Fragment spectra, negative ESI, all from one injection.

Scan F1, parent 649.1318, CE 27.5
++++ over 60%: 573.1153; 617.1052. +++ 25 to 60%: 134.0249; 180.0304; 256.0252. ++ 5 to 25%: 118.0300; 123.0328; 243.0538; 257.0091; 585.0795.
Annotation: Neutral losses: CH4O to 617.1052. Ranked ion formulas (unconfirmed): C31H25N2O14- (100% of fragment height).

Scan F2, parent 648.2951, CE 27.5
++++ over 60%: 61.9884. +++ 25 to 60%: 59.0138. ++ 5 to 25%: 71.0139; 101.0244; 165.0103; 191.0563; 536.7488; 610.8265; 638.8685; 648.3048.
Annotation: Small ions: 101.0244 C4H5O3-, 71.0139 C3H3O2-, 59.0138 C2H3O2-.

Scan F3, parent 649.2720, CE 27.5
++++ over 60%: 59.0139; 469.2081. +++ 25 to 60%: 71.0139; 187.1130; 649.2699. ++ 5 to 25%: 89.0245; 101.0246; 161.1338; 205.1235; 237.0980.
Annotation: Tentative composition C29H45O16-.
Annotated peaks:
59.0139 C2H3O2-
71.0139 C3H3O2-
89.0245 C3H5O3-
101.0246 C4H5O3-
161.1338 C12H17-
187.1130 C13H15O-
205.1235 C13H17O2-
237.0980 C9H17O7-
469.2081 C23H33O10-
649.2699 C29H45O16- precursor

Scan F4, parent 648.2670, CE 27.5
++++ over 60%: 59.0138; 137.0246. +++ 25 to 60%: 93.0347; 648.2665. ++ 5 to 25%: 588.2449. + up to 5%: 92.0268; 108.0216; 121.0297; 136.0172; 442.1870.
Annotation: Ranked ion formulas (unconfirmed): C32H42NO13- (95% of fragment height). Top candidate: [M-H]- of C32H43NO13. Under C32H42NO13-: peaks explained: 588.2449 C30H38NO11-, 137.0246 C7H5O3-, 121.0297 C7H5O2-, 93.0347 C6H5O-, 59.0138 C2H3O2-.

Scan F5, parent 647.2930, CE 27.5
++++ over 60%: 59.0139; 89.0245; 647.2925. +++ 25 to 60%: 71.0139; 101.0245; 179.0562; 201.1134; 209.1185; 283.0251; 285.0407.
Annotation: Tentative composition C30H47O15-.
Annotated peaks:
59.0139 C2H3O2-
71.0139 C3H3O2-
89.0245 C3H5O3-
101.0245 C4H5O3-
179.0562 C6H11O6-
201.1134 C10H17O4-
209.1185 C12H17O3-
285.0407 C15H9O6-
647.2925 C30H47O15- precursor

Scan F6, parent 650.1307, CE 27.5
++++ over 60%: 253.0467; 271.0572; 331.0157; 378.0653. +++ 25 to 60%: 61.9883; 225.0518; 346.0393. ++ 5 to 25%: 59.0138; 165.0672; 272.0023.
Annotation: Small ions: 59.0138 C2H3O2-.

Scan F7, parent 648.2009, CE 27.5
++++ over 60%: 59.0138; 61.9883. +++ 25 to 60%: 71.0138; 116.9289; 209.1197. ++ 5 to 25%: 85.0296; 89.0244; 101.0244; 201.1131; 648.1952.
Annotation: Small ions: 101.0244 C4H5O3-, 89.0244 C3H5O3-, 85.0296 C4H5O2-, 71.0138 C3H3O2-, 59.0138 C2H3O2-. Possible markers: 89.0244 (lactate).

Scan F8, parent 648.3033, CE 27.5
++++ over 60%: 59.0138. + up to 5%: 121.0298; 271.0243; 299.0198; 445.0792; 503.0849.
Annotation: Small ions: 59.0138 C2H3O2-. Ranked ion formulas (unconfirmed): C33H46NO12- (84% of fragment height).

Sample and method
Organism listed for the study: Aconitum carmichaelii
MS platform: Q Exactive
Study: Reference metabolome of Aconitum carmichaelii, several tissues, redundant spectra removed
